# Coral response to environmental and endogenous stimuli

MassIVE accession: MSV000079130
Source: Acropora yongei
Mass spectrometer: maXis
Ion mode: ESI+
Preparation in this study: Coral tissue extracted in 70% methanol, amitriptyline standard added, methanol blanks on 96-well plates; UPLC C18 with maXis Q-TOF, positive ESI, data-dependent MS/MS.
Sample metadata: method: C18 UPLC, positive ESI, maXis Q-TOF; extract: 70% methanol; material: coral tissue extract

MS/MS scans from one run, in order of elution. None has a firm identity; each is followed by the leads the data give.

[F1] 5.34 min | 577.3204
104.106 <637> C5H14NO+
132.100 <952>
169.090 <392>
276.127 <311> C16H14N5+
287.087 <311>
393.029 <321>
497.218 <321>
560.359 <1000>
561.370 <491>
575.280 <462>
Result: Tentative composition C24H45N6O10+. The call may need more than this one scan. Confidence 0.50.

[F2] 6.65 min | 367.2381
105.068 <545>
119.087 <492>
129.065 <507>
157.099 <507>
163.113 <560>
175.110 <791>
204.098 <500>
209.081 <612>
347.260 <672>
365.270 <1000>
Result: Tentative composition C23H31N2O2+. This scan alone may not settle the call. Much of the strong signal is not assigned to this ion.

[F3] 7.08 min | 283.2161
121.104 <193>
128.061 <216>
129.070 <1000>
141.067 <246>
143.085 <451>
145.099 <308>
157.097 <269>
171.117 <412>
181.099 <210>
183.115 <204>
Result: Tentative composition C19H27N2+. Much of the strong signal is not assigned to this ion.
